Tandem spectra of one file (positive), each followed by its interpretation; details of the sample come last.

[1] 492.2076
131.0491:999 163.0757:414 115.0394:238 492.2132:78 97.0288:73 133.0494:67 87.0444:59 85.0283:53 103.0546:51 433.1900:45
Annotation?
Tentatively COc1cc(C=CCO)ccc1OC1OC(COC2OCC(O)(CO)C2O)C(O)C(O)C1O or a related isomer (C21H30O12, [M+NH4]+). Observed at 104 s.
Candidates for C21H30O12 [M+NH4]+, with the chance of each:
- 0.06 COc1cc(C=CCO)ccc1OC1OC(CO)C(O)C(OC2OCC(O)(CO)C2O)C1O
- 0.04 COc1cc(C=CCOC2OC(COC3OCC(O)(CO)C3O)C(O)C(O)C2O)ccc1O
- 0.04 COc1cc(C=CCO)ccc1OC1OC(COC2OCC(O)(CO)C2O)C(O)C(O)C1O
- 0.86 other
Annotated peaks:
- 492.2132: C21H34NO12+ (precursor)
- 163.0757: C10H11O2+
- 133.0494: C5H9O4+
- 131.0491: C9H7O+
- 115.0394: C5H7O3+
- 103.0546: C8H7+
- 97.0288: C5H5O2+
- 87.0444: C4H7O2+
- 85.0283: C4H5O2+

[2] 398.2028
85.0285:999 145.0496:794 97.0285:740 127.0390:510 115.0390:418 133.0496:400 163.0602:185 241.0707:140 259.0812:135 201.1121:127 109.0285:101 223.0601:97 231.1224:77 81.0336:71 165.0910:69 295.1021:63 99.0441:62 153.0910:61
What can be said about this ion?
Tentatively C=C(C)CCOC1OC(COC2OCC(O)C(O)C2O)C(O)C(O)C1O or a related isomer (C16H28O10, [M+NH4]+). Likely class: Fatty Acyls. Observed at 107 s.
Candidates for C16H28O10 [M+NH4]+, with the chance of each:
- 0.08 C=C(C)CCOC1OC(COC2OCC(O)C(O)C2O)C(O)C(O)C1O
- 0.05 C=C(C)CCOC1OC(COC2OC(CO)C(O)C2O)C(O)C(O)C1O
- 0.05 CCC=CCOC1OC(COC2OCC(O)C(O)C2O)C(O)C(O)C1O
- 0.82 other
Annotated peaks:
- 295.1021: C11H19O9+
- 231.1224: C11H19O5+
- 201.1121: C10H17O4+
- 165.0910: C10H13O2+
- 163.0602: C6H11O5+
- 153.0910: C9H13O2+
- 145.0496: C6H9O4+
- 133.0496: C5H9O4+
- 127.0390: C6H7O3+
- 115.0390: C5H7O3+
- 109.0285: C6H5O2+
- 99.0441: C5H7O2+
- 97.0285: C5H5O2+
- 85.0285: C4H5O2+
- 81.0336: C5H5O+

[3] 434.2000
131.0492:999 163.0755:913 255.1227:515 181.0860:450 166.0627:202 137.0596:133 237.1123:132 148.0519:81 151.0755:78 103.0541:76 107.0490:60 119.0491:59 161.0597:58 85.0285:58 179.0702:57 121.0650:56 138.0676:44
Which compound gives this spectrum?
Tentatively COc1cc(C=CCO)ccc1OC(CO)COC1OC(CO)C(O)C(O)C1O or a related isomer (C19H28O10, [M+NH4]+). Observed at 110 s.
Candidates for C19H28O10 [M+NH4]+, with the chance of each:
- 0.28 COc1cc(C=CCO)ccc1OC(CO)COC1OC(CO)C(O)C(O)C1O
- 0.13 COc1cc(C=CCOC(CO)COC2OC(CO)C(O)C(O)C2O)ccc1O
- 0.59 other
Annotated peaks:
- 255.1227: C13H19O5+
- 237.1123: C13H17O4+
- 181.0860: C10H13O3+
- 179.0702: C10H11O3+
- 166.0627: C9H10O3+•
- 163.0755: C10H11O2+
- 161.0597: C10H9O2+
- 151.0755: C9H11O2+
- 137.0596: C8H9O2+
- 131.0492: C9H7O+
- 121.0650: C8H9O+
- 119.0491: C8H7O+
- 107.0490: C7H7O+
- 103.0541: C8H7+
- 85.0285: C4H5O2+

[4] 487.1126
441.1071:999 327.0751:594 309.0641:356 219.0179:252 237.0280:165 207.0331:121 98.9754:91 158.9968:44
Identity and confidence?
Reads as metal adduct ion. Observed at 110 s.

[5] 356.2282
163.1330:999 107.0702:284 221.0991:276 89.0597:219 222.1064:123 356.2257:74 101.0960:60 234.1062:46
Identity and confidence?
Ion formula probably C15H34NO8+. Observed at 133 s.
Annotated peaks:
- 356.2257: C15H34NO8+ (precursor)
- 163.1330: C8H19O3+
- 107.0702: C4H11O3+
- 101.0960: C6H13O+
- 89.0597: C4H9O2+

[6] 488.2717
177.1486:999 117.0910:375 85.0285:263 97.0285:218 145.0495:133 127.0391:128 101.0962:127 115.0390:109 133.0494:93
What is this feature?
Ion formula probably C20H42NO12+. Observed at 135 s.
Annotated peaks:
- 177.1486: C9H21O3+
- 145.0495: C6H9O4+
- 133.0494: C5H9O4+
- 127.0391: C6H7O3+
- 117.0910: C6H13O2+
- 115.0390: C5H7O3+
- 101.0962: C6H13O+
- 97.0285: C5H5O2+
- 85.0285: C4H5O2+

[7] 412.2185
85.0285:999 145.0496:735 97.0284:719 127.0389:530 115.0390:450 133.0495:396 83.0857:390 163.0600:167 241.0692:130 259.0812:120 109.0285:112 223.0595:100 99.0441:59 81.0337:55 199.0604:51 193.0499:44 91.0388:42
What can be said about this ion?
Likely 3-Hexenylvicianoside, CCC=CCCOC1OC(COC2OCC(O)C(O)C2O)C(O)C(O)C1O or a close isomer (C17H30O10, [M+NH4]+). Likely class: Fatty Acyls. Observed at 136 s.
Candidates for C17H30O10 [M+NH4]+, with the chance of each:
- 0.40 3-Hexenylvicianoside, CCC=CCCOC1OC(COC2OCC(O)C(O)C2O)C(O)C(O)C1O
- 0.09 CCC=CCCOC1OC(COC2OC(CO)C(O)C2O)C(O)C(O)C1O
- 0.04 CCC=CCCOC1OC(COC2OCC(O)(CO)C2O)C(O)C(O)C1O
- 0.47 other
Annotated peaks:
- 223.0595: C11H11O5+
- 199.0604: C9H11O5+
- 193.0499: C10H9O4+
- 163.0600: C6H11O5+
- 145.0496: C6H9O4+
- 133.0495: C5H9O4+
- 127.0389: C6H7O3+
- 115.0390: C5H7O3+
- 109.0285: C6H5O2+
- 99.0441: C5H7O2+
- 97.0284: C5H5O2+
- 91.0388: C3H7O3+
- 85.0285: C4H5O2+
- 83.0857: C6H11+
- 81.0337: C5H5O+

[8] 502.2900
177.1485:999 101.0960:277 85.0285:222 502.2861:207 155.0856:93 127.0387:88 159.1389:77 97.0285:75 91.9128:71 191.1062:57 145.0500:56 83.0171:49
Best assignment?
By mass alone: 155.0856 C12H11+, 101.0960 C6H13O+, 97.0285 C5H5O2+, 85.0285 C4H5O2+. No formula scored well. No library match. Observed at 138 s.

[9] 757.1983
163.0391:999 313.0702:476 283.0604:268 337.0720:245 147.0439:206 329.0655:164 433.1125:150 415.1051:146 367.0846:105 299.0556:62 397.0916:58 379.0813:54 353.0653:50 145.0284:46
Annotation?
Tentatively O=C(C=Cc1ccc(O)c(O)c1)OCC1OC(OC2C(c3c(O)cc4oc(-c5ccc(O)cc5)cc(=O)c4c3O)OC(CO)C(O)C2O)C(O)C(O)C1O or a related isomer (C36H36O18, [M+H]+). Likely class: Flavonoids. Observed at 153 s.
Candidates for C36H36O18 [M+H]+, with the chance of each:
- 0.23 O=C(C=Cc1ccc(O)c(O)c1)OCC1OC(OC2C(c3c(O)cc4oc(-c5ccc(O)cc5)cc(=O)c4c3O)OC(CO)C(O)C2O)C(O)C(O)C1O
- 0.08 Isovitexin 7-O-(6'''-caffeoyl)-glucopyranoside, O=C(C=Cc1ccc(O)c(O)c1)OCC1OC(Oc2cc3oc(-c4ccc(O)cc4)cc(=O)c3c(O)c2C2OC(CO)C(O)C(O)C2O)C(O)C(O)C1O
- 0.69 other
Annotated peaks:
- 433.1125: C21H21O10+
- 397.0916: C21H17O8+
- 379.0813: C21H15O7+
- 353.0653: C19H13O7+
- 337.0720: C19H13O6+
- 329.0655: C17H13O7+
- 313.0702: C17H13O6+
- 299.0556: C16H11O6+
- 283.0604: C16H11O5+
- 163.0391: C9H7O3+
- 147.0439: C9H7O2+
- 145.0284: C9H5O2+

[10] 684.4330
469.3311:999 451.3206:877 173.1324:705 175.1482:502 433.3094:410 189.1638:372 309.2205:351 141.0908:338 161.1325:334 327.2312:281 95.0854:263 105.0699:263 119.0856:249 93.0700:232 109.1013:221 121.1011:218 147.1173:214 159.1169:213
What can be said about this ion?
C36H62NO11+; most likely C36H58O11 as [M+NH4]+. No structure assigned. Observed at 158 s.
Annotated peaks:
- 327.2312: C22H31O2+
- 309.2205: C22H29O+
- 189.1638: C14H21+
- 175.1482: C13H19+
- 173.1324: C13H17+
- 161.1325: C12H17+
- 159.1169: C12H15+
- 147.1173: C11H15+
- 141.0908: C8H13O2+
- 121.1011: C9H13+
- 119.0856: C9H11+
- 109.1013: C8H13+
- 105.0699: C8H9+
- 95.0854: C7H11+
- 93.0700: C7H9+

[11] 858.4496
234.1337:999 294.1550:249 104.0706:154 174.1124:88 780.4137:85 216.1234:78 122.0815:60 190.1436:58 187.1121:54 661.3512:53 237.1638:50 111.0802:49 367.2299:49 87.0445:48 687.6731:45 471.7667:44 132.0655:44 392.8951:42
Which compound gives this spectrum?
By mass alone: 122.0815 C4H12NO3+, 104.0706 C4H10NO2+. No formula scored well. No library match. Observed at 162 s.

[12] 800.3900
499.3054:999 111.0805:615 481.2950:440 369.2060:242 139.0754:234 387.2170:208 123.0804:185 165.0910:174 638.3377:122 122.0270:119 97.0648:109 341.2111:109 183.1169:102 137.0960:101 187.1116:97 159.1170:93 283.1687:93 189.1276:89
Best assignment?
C39H62NO14S+; most likely C39H61NO14S as [M+H]+. No structure assigned. Likely class: Steroids and steroid derivatives. Observed at 162 s.
Candidates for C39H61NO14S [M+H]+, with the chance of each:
- 0.14 CC1(C)C(=O)C(OC2OC(CO)C(O)C(O)C2O)CC2C1=CCC1C2(C)C(=O)CC2(C)C(C(C)(O)C(=O)CC(SCC(N)C(=O)O)C(C)(C)O)C(O)CC12C (in silico)
- 0.86 other
Annotated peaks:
- 499.3054: C30H43O6+
- 481.2950: C30H41O5+
- 387.2170: C23H31O5+
- 369.2060: C23H29O4+
- 341.2111: C22H29O3+
- 283.1687: C19H23O2+
- 189.1276: C13H17O+
- 187.1116: C13H15O+
- 183.1169: C14H15+
- 165.0910: C10H13O2+
- 159.1170: C12H15+
- 139.0754: C8H11O2+
- 137.0960: C9H13O+
- 123.0804: C8H11O+
- 122.0270: C3H8NO2S+
- 111.0805: C7H11O+
- 97.0648: C6H9O+

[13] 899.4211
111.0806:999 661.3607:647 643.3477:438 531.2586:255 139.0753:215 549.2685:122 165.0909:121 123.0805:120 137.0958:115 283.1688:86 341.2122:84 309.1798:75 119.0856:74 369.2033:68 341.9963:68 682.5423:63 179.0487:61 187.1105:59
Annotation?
By mass alone: 123.0805 C8H11O+, 119.0856 C9H11+, 111.0806 C7H11O+. No formula scored well. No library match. Observed at 164 s.

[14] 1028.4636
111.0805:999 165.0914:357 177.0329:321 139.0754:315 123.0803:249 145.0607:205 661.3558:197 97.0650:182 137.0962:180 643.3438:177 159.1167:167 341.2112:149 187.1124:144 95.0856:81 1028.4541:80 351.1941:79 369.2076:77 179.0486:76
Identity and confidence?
By mass alone: 159.1167 C12H15+, 145.0607 C5H9N2O3+, 137.0962 C9H13O+, 111.0805 C7H11O+, 97.0650 C6H9O+, 95.0856 C7H11+. No formula scored well. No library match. Observed at 164 s.

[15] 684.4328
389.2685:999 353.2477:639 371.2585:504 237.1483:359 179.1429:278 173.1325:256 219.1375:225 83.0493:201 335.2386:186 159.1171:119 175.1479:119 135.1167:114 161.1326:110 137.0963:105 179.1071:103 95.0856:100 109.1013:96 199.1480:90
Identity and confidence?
C36H62NO11+; most likely C36H58O11 as [M+NH4]+. No structure assigned. Observed at 165 s.
Annotated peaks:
- 389.2685: C24H37O4+
- 371.2585: C24H35O3+
- 353.2477: C24H33O2+
- 335.2386: C24H31O+
- 237.1483: C14H21O3+
- 219.1375: C14H19O2+
- 199.1480: C15H19+
- 179.1429: C12H19O+
- 179.1071: C11H15O2+
- 175.1479: C13H19+
- 173.1325: C13H17+
- 161.1326: C12H17+
- 159.1171: C12H15+
- 137.0963: C9H13O+
- 135.1167: C10H15+
- 109.1013: C8H13+
- 95.0856: C7H11+
- 83.0493: C5H7O+

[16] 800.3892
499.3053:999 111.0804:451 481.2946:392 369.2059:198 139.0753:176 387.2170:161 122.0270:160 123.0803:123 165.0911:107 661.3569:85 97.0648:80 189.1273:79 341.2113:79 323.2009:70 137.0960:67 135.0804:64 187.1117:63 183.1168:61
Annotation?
C39H62NO14S+; most likely C39H61NO14S as [M+H]+. No structure assigned. Likely class: Steroids and steroid derivatives. Observed at 167 s.
Candidates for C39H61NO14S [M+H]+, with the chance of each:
- 0.14 CC1(C)C(=O)C(OC2OC(CO)C(O)C(O)C2O)CC2C1=CCC1C2(C)C(=O)CC2(C)C(C(C)(O)C(=O)CC(SCC(N)C(=O)O)C(C)(C)O)C(O)CC12C (in silico)
- 0.86 other
Annotated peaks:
- 661.3569: C36H53O11+
- 499.3053: C30H43O6+
- 481.2946: C30H41O5+
- 387.2170: C23H31O5+
- 369.2059: C23H29O4+
- 341.2113: C22H29O3+
- 323.2009: C22H27O2+
- 189.1273: C13H17O+
- 187.1117: C13H15O+
- 183.1168: C14H15+
- 165.0911: C10H13O2+
- 139.0753: C8H11O2+
- 137.0960: C9H13O+
- 135.0804: C9H11O+
- 123.0803: C8H11O+
- 122.0270: C3H8NO2S+
- 111.0804: C7H11O+
- 97.0648: C6H9O+

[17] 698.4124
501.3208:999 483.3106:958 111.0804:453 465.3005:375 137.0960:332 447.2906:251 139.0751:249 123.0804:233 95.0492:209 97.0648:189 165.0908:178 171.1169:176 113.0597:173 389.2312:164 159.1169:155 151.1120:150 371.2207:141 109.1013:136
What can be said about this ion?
Tentatively CC(C)(O)C=CC(=O)C(C)(O)C1C(O)CC2(C)C3CC=C4C(CC(OC5OC(CO)C(O)C(O)C5O)C(O)C4(C)C)C3(C)C(=O)CC12C or a related isomer (C36H56O12, [M+NH4]+). Likely class: Steroids and steroid derivatives. Observed at 168 s.
Annotated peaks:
- 501.3208: C30H45O6+
- 389.2312: C23H33O5+
- 371.2207: C23H31O4+
- 171.1169: C13H15+
- 165.0908: C10H13O2+
- 159.1169: C12H15+
- 151.1120: C10H15O+
- 139.0751: C8H11O2+
- 137.0960: C9H13O+
- 123.0804: C8H11O+
- 113.0597: C6H9O2+
- 111.0804: C7H11O+
- 109.1013: C8H13+
- 97.0648: C6H9O+
- 95.0492: C6H7O+

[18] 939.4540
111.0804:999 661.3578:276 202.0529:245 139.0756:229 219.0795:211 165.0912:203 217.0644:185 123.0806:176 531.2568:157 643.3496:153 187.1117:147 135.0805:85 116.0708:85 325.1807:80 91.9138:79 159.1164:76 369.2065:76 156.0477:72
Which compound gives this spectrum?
By mass alone: 159.1164 C12H15+, 135.0805 C9H11O+, 123.0806 C8H11O+, 116.0708 C5H10NO2+, 111.0804 C7H11O+. No formula scored well. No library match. Observed at 170 s.

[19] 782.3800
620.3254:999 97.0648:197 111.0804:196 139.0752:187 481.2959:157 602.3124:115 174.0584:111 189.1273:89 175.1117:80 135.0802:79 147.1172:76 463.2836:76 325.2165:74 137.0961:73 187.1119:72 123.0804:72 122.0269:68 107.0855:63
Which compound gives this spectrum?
C39H60NO13S+; most likely C39H59NO13S as [M+H]+. No structure assigned. Likely class: Steroids and steroid derivatives. Observed at 172 s.
Annotated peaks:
- 620.3254: C33H50NO8S+
- 481.2959: C30H41O5+
- 463.2836: C30H39O4+
- 325.2165: C22H29O2+
- 189.1273: C13H17O+
- 187.1119: C13H15O+
- 175.1117: C12H15O+
- 174.0584: C7H12NO2S+
- 147.1172: C11H15+
- 139.0752: C8H11O2+
- 137.0961: C9H13O+
- 135.0802: C9H11O+
- 123.0804: C8H11O+
- 122.0269: C3H8NO2S+
- 111.0804: C7H11O+
- 107.0855: C8H11+
- 97.0648: C6H9O+

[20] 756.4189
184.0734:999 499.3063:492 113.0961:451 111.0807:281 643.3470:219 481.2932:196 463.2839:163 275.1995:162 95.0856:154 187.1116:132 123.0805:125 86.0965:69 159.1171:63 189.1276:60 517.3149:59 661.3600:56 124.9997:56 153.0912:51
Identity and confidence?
By mass alone: 159.1171 C12H15+, 123.0805 C8H11O+, 113.0961 C7H13O+, 111.0807 C7H11O+, 95.0856 C7H11+, 86.0965 C5H12N+. No formula scored well. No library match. Observed at 175 s.

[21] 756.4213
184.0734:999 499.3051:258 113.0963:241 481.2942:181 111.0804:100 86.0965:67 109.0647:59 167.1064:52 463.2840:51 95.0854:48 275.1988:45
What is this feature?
By mass alone: 113.0963 C7H13O+, 111.0804 C7H11O+, 109.0647 C7H9O+, 86.0965 C5H12N+. No formula scored well. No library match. Observed at 175 s.

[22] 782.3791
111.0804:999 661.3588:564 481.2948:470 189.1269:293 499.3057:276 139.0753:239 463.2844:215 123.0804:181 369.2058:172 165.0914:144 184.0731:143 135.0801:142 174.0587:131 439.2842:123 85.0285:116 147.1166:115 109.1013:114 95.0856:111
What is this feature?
Ion formula probably C39H60NO13S+. This scan alone may not settle the call. Observed at 177 s.
Annotated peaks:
- 499.3057: C30H43O6+
- 481.2948: C30H41O5+
- 463.2844: C30H39O4+
- 439.2842: C28H39O4+
- 369.2058: C23H29O4+
- 189.1269: C13H17O+
- 184.0731: C9H12O4+•
- 174.0587: C7H12NO2S+
- 165.0914: C10H13O2+
- 147.1166: C11H15+
- 139.0753: C8H11O2+
- 135.0801: C9H11O+
- 123.0804: C8H11O+
- 111.0804: C7H11O+
- 109.1013: C8H13+
- 95.0856: C7H11+
- 85.0285: C4H5O2+

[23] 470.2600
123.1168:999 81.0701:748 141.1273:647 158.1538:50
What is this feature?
Ion formula probably C20H40NO11+. Observed at 177 s.
Annotated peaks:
- 158.1538: C9H20NO+
- 141.1273: C9H17O+
- 123.1168: C9H15+
- 81.0701: C6H9+

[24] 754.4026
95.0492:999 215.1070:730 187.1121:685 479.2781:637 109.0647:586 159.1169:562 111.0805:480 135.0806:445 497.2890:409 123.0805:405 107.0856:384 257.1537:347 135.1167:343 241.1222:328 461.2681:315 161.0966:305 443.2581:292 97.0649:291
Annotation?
C38H60NO14+; most likely C38H56O14 as [M+NH4]+. No structure assigned. Likely class: Steroids and steroid derivatives. Observed at 178 s.
Annotated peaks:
- 497.2890: C30H41O6+
- 257.1537: C17H21O2+
- 241.1222: C16H17O2+
- 215.1070: C14H15O2+
- 187.1121: C13H15O+
- 161.0966: C11H13O+
- 159.1169: C12H15+
- 135.1167: C10H15+
- 135.0806: C9H11O+
- 123.0805: C8H11O+
- 111.0805: C7H11O+
- 109.0647: C7H9O+
- 107.0856: C8H11+
- 97.0649: C6H9O+
- 95.0492: C6H7O+

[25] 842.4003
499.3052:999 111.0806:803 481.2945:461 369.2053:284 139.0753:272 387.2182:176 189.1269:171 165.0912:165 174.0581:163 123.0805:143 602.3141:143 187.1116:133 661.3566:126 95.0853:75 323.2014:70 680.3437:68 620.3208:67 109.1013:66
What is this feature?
Ion formula probably C41H64NO15S+. Observed at 178 s.
Annotated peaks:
- 602.3141: C33H48NO7S+
- 499.3052: C30H43O6+
- 481.2945: C30H41O5+
- 387.2182: C23H31O5+
- 369.2053: C23H29O4+
- 323.2014: C22H27O2+
- 189.1269: C13H17O+
- 187.1116: C13H15O+
- 174.0581: C7H12NO2S+
- 165.0912: C10H13O2+
- 139.0753: C8H11O2+
- 123.0805: C8H11O+
- 111.0806: C7H11O+
- 109.1013: C8H13+
- 95.0853: C7H11+

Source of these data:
Organism or sample type: Cucumis melo
Instrument: Q Exactive
Preparation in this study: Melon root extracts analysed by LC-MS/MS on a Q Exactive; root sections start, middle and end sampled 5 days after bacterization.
Time: 5 days
Material: root, start section
Title: bacterized roots
MassIVE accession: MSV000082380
